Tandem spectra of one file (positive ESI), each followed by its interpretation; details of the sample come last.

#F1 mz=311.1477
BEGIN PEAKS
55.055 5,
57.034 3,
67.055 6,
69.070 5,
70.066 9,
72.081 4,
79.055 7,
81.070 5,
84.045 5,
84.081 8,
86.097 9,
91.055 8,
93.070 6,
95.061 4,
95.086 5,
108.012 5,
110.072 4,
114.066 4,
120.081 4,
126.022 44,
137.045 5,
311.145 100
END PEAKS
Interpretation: Fragments with one fitting formula: 120.081 C8H10N+, 114.066 C4H8N3O+, 110.072 C5H8N3+, 95.086 C7H11+, 95.061 C5H7N2+, 93.070 C7H9+, 91.055 C7H7+, 86.097 C5H12N+, 84.081 C5H10N+, 84.045 C4H6NO+, 81.070 C6H9+, 79.055 C6H7+, 72.081 C4H10N+, 70.066 C4H8N+, 69.070 C5H9+, 67.055 C5H7+, 57.034 C3H5O+, 55.055 C4H7+. RT 2.3 min.

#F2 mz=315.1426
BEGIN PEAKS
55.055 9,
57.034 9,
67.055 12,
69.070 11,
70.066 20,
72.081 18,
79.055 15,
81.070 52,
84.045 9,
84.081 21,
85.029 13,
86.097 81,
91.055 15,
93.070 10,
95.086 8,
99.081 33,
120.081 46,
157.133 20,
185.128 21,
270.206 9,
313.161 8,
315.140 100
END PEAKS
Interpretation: Fragments with one fitting formula: 120.081 C8H10N+, 99.081 C6H11O+, 95.086 C7H11+, 93.070 C7H9+, 91.055 C7H7+, 86.097 C5H12N+, 85.029 C4H5O2+, 84.081 C5H10N+, 84.045 C4H6NO+, 81.070 C6H9+, 79.055 C6H7+, 72.081 C4H10N+, 70.066 C4H8N+, 69.070 C5H9+, 67.055 C5H7+, 57.034 C3H5O+, 55.055 C4H7+. RT 2.3 min.

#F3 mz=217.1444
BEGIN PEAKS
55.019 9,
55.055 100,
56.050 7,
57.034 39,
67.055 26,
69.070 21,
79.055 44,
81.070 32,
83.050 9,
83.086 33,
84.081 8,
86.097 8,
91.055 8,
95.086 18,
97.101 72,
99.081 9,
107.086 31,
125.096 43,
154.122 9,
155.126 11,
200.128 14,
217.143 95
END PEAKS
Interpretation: Candidate ion formulas, none certain: C12H17N4+ 0.77. Under C12H17N4+: fragment formulas: 107.086 C8H11+, 97.101 C7H13+, 95.086 C7H11+, 91.055 C7H7+, 86.097 C5H12N+, 84.081 C5H10N+, 83.086 C6H11+, 81.070 C6H9+, 79.055 C6H7+, 69.070 C5H9+, 67.055 C5H7+, 56.050 C3H6N+, 55.055 C4H7+. RT 2.3 min.

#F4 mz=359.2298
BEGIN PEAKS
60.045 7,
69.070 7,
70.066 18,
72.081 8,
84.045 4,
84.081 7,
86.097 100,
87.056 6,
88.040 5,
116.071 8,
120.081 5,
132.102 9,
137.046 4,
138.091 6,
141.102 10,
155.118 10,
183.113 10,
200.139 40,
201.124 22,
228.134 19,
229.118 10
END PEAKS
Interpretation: Tentatively Asn-Leu-Ile, CCC(C)C(NC(=O)C(CC(C)C)NC(=O)C(N)CC(N)=O)C(=O)O or a related isomer (C16H30N4O5, [M+H]+). Class: Polypeptides. Estimated probability 0.52. RT 2.3 min.
Assigned peaks: 229.118 C10H17N2O4+; 228.134 C10H18N3O3+; 201.124 C9H17N2O3+; 200.139 C9H18N3O2+; 183.113 C9H15N2O2+; 155.118 C8H15N2O+; 141.102 C7H13N2O+; 138.091 C8H12NO+; 137.046 C5H5N4O+; 132.102 C6H14NO2+; 120.081 C8H10N+; 116.071 C5H10NO2+; 88.040 C3H6NO2+; 87.056 C3H7N2O+; 86.097 C5H12N+; 84.081 C5H10N+; 84.045 C4H6NO+; 72.081 C4H10N+; 70.066 C4H8N+; 69.070 C5H9+; 60.045 C2H6NO+

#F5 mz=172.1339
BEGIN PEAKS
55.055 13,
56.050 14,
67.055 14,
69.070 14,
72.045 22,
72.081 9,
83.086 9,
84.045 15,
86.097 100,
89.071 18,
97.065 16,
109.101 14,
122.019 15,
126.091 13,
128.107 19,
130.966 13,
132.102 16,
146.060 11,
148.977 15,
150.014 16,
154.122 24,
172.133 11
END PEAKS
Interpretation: Tentative composition C9H18NO2+. Estimated probability 0.76. RT 2.3 min.
Assigned peaks: 172.133 C9H18NO2+ precursor; 154.122 C9H16NO+ (H2O lost); 132.102 C6H14NO2+ (C3H4 lost); 128.107 C7H14NO+ (C2H4O lost); 126.091 C7H12NO+ (C2H6O lost); 109.101 C8H13+ (CH5NO2 lost); 97.065 C6H9O+ (C3H9NO lost); 86.097 C5H12N+ (C4H6O2 lost); 84.045 C4H6NO+ (C5H12O lost); 83.086 C6H11+ (C3H7NO2 lost); 72.081 C4H10N+; 72.045 C3H6NO+; 69.070 C5H9+; 67.055 C5H7+; 56.050 C3H6N+; 55.055 C4H7+

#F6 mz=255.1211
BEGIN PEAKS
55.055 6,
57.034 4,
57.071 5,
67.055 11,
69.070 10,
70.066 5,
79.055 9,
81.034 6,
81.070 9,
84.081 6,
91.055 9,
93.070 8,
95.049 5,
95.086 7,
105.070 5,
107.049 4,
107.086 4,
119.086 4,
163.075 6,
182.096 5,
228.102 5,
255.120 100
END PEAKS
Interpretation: Fragments with one fitting formula: 119.086 C9H11+, 107.086 C8H11+, 107.049 C7H7O+, 105.070 C8H9+, 95.086 C7H11+, 95.049 C6H7O+, 93.070 C7H9+, 91.055 C7H7+, 84.081 C5H10N+, 81.070 C6H9+, 79.055 C6H7+, 70.066 C4H8N+, 69.070 C5H9+, 67.055 C5H7+, 57.071 C4H9+, 57.034 C3H5O+, 55.055 C4H7+. RT 2.3 min.

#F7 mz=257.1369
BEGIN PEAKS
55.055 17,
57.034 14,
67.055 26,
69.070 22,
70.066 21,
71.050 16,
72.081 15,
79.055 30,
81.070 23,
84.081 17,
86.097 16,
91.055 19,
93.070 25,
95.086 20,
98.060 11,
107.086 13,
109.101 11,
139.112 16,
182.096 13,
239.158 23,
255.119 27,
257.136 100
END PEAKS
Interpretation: Neutral losses: C6H10O5 to 95.086. Fragments with one fitting formula: 109.101 C8H13+, 107.086 C8H11+, 98.060 C5H8NO+, 95.086 C7H11+, 93.070 C7H9+, 91.055 C7H7+, 86.097 C5H12N+, 84.081 C5H10N+, 81.070 C6H9+, 79.055 C6H7+, 72.081 C4H10N+, 71.050 C4H7O+, 70.066 C4H8N+, 69.070 C5H9+, 67.055 C5H7+, 57.034 C3H5O+, 55.055 C4H7+. RT 2.3 min.

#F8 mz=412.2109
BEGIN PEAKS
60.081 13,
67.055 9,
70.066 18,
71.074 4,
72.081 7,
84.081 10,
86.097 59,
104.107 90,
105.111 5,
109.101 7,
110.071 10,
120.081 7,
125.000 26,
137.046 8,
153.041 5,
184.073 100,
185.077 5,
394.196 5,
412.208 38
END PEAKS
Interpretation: A weak lead: LPC 9:1;O, C17H34NO8P, [M+H]+. Estimated probability 0.74. RT 2.3 min.
Assigned peaks: 412.208 C17H35NO8P+ precursor; 184.073 C5H15NO4P+; 137.046 C4H9O5+; 125.000 C2H6O4P+; 120.081 C8H10N+; 109.101 C8H13+; 104.107 C5H14NO+; 86.097 C5H12N+; 84.081 C5H10N+; 72.081 C4H10N+; 70.066 C4H8N+; 67.055 C5H7+; 60.081 C3H10N+

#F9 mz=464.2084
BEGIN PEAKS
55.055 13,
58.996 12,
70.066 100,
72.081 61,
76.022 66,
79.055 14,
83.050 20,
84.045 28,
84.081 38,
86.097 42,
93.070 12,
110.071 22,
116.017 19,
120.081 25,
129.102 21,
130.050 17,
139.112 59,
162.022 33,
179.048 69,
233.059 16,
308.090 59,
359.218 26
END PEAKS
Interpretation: Likely 4-hydroxynonenal glutathione, CCCCCC(O)C(CC=O)SCC(NC(=O)CCC(N)C(=O)O)C(=O)NCC(=O)O or a close isomer (C19H33N3O8S, [M+H]+). Class: Carboxylic acids and derivatives. Estimated probability 0.83. RT 2.3 min.
Assigned peaks: 359.218 C17H31N2O6+; 162.022 C5H8NO3S+; 139.112 C9H15O+; 130.050 C5H8NO3+; 129.102 C6H13N2O+; 120.081 C8H10N+; 116.017 C4H6NOS+; 110.071 C5H8N3+; 93.070 C7H9+; 86.097 C5H12N+; 84.081 C5H10N+; 84.045 C4H6NO+; 83.050 C5H7O+; 79.055 C6H7+; 76.022 C2H6NS+; 72.081 C4H10N+; 70.066 C4H8N+; 58.996 C2H3S+; 55.055 C4H7+
Possible structures for C19H33N3O8S [M+H]+ (probability): GSHNA, CCCCCC1OC(O)CC1SCC(NC(=O)CCC(N)C(=O)O)C(=O)NCC(=O)O, p=30%; 4-hydroxynonenal glutathione, CCCCCC(O)C(CC=O)SCC(NC(=O)CCC(N)C(=O)O)C(=O)NCC(=O)O, p=29%; something else, p=41%

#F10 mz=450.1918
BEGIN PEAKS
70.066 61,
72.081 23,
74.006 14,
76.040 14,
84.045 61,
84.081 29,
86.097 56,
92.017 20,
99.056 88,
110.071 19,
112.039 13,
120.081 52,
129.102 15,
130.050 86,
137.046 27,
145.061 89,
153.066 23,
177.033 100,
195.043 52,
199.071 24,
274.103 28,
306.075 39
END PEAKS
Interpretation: Likely formula C18H31N3O8S ([M+H]+, ion C18H32N3O8S+). Class: Carboxylic acids and derivatives. Estimated probability 0.82. RT 2.3 min.
Assigned peaks: 199.071 C8H11N2O4+; 195.043 C5H11N2O4S+; 177.033 C5H9N2O3S+; 153.066 C7H9N2O2+; 145.061 C5H9N2O3+; 137.046 C4H9O5+; 130.050 C5H8NO3+; 129.102 C6H13N2O+; 120.081 C8H10N+; 112.039 C5H6NO2+; 110.071 C5H8N3+; 99.056 C4H7N2O+; 92.017 C2H6NOS+; 86.097 C5H12N+; 84.081 C5H10N+; 84.045 C4H6NO+; 76.040 C2H6NO2+; 74.006 C2H4NS+; 72.081 C4H10N+; 70.066 C4H8N+

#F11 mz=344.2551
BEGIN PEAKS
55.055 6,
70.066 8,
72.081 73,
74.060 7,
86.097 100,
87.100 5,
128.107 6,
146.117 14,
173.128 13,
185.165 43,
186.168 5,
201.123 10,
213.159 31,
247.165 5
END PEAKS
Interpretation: Tentatively Val-Leu-Ile, CCC(C)C(NC(=O)C(CC(C)C)NC(=O)C(N)C(C)C)C(=O)O or a related isomer (C17H33N3O4, [M+H]+). Class: Polypeptides. Estimated probability 0.51. RT 2.3 min.
Assigned peaks: 247.165 C11H23N2O4+ (C6H11N lost); 213.159 C11H21N2O2+; 201.123 C9H17N2O3+; 185.165 C10H21N2O+; 173.128 C8H17N2O2+; 146.117 C7H16NO2+; 128.107 C7H14NO+; 86.097 C5H12N+; 74.060 C3H8NO+; 72.081 C4H10N+; 70.066 C4H8N+; 55.055 C4H7+
Possible structures for C17H33N3O4 [M+H]+ (probability): Val-Ile-Ile, CCC(C)C(NC(=O)C(NC(=O)C(N)C(C)C)C(C)CC)C(=O)O, p=6%; Val-Ile-Leu, CCC(C)C(NC(=O)C(N)C(C)C)C(=O)NC(CC(C)C)C(=O)O, p=4%; Val-Leu-Ile, CCC(C)C(NC(=O)C(CC(C)C)NC(=O)C(N)C(C)C)C(=O)O, p=3%; something else, p=87%

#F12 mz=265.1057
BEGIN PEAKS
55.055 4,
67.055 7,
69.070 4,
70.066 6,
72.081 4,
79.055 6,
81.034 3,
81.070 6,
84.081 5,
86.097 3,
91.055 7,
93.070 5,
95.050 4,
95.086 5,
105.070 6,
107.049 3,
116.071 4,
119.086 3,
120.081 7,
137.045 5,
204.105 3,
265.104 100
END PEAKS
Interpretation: Fragments with one fitting formula: 120.081 C8H10N+, 119.086 C9H11+, 116.071 C5H10NO2+, 107.049 C7H7O+, 105.070 C8H9+, 95.086 C7H11+, 95.050 C6H7O+, 93.070 C7H9+, 91.055 C7H7+, 86.097 C5H12N+, 84.081 C5H10N+, 81.070 C6H9+, 81.034 C5H5O+, 79.055 C6H7+, 72.081 C4H10N+, 70.066 C4H8N+, 69.070 C5H9+, 67.055 C5H7+, 55.055 C4H7+. RT 2.3 min.

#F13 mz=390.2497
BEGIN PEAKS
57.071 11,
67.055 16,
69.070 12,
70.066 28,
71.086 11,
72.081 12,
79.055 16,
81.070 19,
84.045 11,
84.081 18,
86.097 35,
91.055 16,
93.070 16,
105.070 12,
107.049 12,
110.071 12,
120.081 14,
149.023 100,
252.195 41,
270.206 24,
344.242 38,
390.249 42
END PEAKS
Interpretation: Fragments with one fitting formula: 120.081 C8H10N+, 110.071 C5H8N3+, 107.049 C7H7O+, 105.070 C8H9+, 93.070 C7H9+, 91.055 C7H7+, 86.097 C5H12N+, 84.081 C5H10N+, 84.045 C4H6NO+, 81.070 C6H9+, 79.055 C6H7+, 72.081 C4H10N+, 71.086 C5H11+, 70.066 C4H8N+, 69.070 C5H9+, 67.055 C5H7+, 57.071 C4H9+. RT 2.3 min.

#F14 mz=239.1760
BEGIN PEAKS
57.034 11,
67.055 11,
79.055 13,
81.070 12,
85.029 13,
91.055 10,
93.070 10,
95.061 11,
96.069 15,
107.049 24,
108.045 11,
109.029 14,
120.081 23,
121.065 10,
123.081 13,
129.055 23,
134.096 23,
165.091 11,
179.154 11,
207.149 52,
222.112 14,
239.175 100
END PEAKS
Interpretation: Candidate ion formulas, none certain: C13H23N2O2+ 0.11. Fragments with one fitting formula: 134.096 C9H12N+, 123.081 C8H11O+, 121.065 C8H9O+, 120.081 C8H10N+, 109.029 C6H5O2+, 108.045 C6H6NO+, 107.049 C7H7O+, 95.061 C5H7N2+, 93.070 C7H9+, 91.055 C7H7+, 85.029 C4H5O2+, 81.070 C6H9+, 79.055 C6H7+, 67.055 C5H7+, 57.034 C3H5O+. RT 2.4 min.

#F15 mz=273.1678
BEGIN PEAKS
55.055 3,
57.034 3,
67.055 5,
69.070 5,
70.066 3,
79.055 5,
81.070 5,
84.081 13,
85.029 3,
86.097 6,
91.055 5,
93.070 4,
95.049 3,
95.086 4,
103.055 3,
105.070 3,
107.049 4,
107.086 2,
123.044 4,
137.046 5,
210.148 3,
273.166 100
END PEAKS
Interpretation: Fragments with one fitting formula: 107.086 C8H11+, 105.070 C8H9+, 103.055 C8H7+, 95.086 C7H11+, 93.070 C7H9+, 91.055 C7H7+, 86.097 C5H12N+, 84.081 C5H10N+, 81.070 C6H9+, 79.055 C6H7+, 70.066 C4H8N+, 69.070 C5H9+, 67.055 C5H7+, 57.034 C3H5O+, 55.055 C4H7+. RT 2.4 min.

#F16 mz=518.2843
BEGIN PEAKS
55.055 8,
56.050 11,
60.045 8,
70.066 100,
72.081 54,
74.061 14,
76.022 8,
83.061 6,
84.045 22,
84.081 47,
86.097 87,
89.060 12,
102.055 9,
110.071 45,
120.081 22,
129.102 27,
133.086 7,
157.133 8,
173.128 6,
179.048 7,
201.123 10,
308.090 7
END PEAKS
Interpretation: Candidate ion formulas, none certain: C27H40N3O7+ 0.09. Fragments with one fitting formula: 120.081 C8H10N+, 110.071 C5H8N3+, 102.055 C4H8NO2+, 89.060 C4H9O2+, 86.097 C5H12N+, 84.081 C5H10N+, 84.045 C4H6NO+, 83.061 C4H7N2+, 74.061 C3H8NO+, 72.081 C4H10N+, 70.066 C4H8N+, 60.045 C2H6NO+, 56.050 C3H6N+, 55.055 C4H7+. RT 2.3 min.

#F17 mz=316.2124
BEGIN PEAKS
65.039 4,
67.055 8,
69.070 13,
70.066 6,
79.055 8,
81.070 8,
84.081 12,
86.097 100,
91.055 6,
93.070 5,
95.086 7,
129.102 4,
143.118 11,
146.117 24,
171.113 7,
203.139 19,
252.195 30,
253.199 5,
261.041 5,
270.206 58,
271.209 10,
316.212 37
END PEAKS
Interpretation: Likely formula C16H29NO5 ([M+H]+, ion C16H30NO5+). Estimated probability 0.85. RT 2.4 min.
Assigned peaks: 316.212 C16H30NO5+ precursor; 270.206 C15H28NO3+ (CH2O2 lost); 252.195 C15H26NO2+ (CH2O2 + H2O lost); 146.117 C7H16NO2+; 95.086 C7H11+; 93.070 C7H9+; 91.055 C7H7+; 86.097 C5H12N+; 84.081 C5H10N+; 81.070 C6H9+; 79.055 C6H7+; 70.066 C4H8N+; 69.070 C5H9+; 67.055 C5H7+; 65.039 C5H5+

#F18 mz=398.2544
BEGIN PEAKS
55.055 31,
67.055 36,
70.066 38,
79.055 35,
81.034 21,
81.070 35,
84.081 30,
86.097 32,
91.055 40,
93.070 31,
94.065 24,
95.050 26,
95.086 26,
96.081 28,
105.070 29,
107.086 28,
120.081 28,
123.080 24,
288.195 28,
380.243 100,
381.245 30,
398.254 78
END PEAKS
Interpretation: Tentative composition C21H36NO6+. Estimated probability 0.75. RT 2.4 min.
Assigned peaks: 398.254 C21H36NO6+ precursor; 380.243 C21H34NO5+ (H2O lost); 288.195 C18H26NO2+; 123.080 C8H11O+; 120.081 C8H10N+; 107.086 C8H11+; 105.070 C8H9+; 96.081 C6H10N+; 95.086 C7H11+; 95.050 C6H7O+; 94.065 C6H8N+; 93.070 C7H9+; 91.055 C7H7+; 86.097 C5H12N+; 84.081 C5H10N+; 81.070 C6H9+; 81.034 C5H5O+; 79.055 C6H7+; 70.066 C4H8N+; 67.055 C5H7+; 55.055 C4H7+

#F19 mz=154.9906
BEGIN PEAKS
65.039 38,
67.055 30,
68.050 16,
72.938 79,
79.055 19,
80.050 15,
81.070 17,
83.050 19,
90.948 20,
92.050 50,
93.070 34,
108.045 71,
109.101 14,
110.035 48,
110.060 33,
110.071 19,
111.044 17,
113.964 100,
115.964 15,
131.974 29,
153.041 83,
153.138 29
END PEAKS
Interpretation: Reads as iron adduct ion (FeC4H7N2O+). This scan alone may not settle the call. Estimated probability 0.85. RT 2.4 min.

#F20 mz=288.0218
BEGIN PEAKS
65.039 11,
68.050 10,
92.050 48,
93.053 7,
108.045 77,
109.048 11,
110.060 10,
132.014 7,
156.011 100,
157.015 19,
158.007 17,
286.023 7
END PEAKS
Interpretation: Fragments with one fitting formula: 108.045 C6H6NO+, 68.050 C4H6N+, 65.039 C5H5+. RT 2.4 min.

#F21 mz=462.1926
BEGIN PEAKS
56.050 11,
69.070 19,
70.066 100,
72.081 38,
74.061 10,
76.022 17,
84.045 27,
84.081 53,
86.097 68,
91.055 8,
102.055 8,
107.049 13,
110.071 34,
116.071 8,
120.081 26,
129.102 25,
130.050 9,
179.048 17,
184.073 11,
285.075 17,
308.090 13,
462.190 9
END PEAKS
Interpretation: Fragments with one fitting formula: 130.050 C5H8NO3+, 120.081 C8H10N+, 116.071 C5H10NO2+, 110.071 C5H8N3+, 107.049 C7H7O+, 102.055 C4H8NO2+, 91.055 C7H7+, 86.097 C5H12N+, 84.081 C5H10N+, 84.045 C4H6NO+, 74.061 C3H8NO+, 72.081 C4H10N+, 70.066 C4H8N+, 69.070 C5H9+, 56.050 C3H6N+. RT 2.3 min.

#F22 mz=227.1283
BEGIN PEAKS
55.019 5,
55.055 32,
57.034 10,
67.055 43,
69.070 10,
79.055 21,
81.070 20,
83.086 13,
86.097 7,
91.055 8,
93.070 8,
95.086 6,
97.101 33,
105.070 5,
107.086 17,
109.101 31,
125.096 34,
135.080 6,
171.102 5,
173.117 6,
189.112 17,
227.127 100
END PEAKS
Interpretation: Neutral losses: C5H8O4 to 95.086, C6H10O4 to 81.070. Fragments with one fitting formula: 109.101 C8H13+, 107.086 C8H11+, 105.070 C8H9+, 97.101 C7H13+, 95.086 C7H11+, 93.070 C7H9+, 91.055 C7H7+, 86.097 C5H12N+, 83.086 C6H11+, 81.070 C6H9+, 79.055 C6H7+, 69.070 C5H9+, 67.055 C5H7+, 57.034 C3H5O+, 55.055 C4H7+, 55.019 C3H3O+. RT 2.4 min.

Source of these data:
Species: Mus musculus
Mass spectrometer: Q Exactive Plus
Time: 17 days after infection
Treatment: infected, benznidazole
Method: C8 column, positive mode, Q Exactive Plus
Strain: C3H/HeJ
Material: oesophagus
Health: acute Chagas disease
Dataset: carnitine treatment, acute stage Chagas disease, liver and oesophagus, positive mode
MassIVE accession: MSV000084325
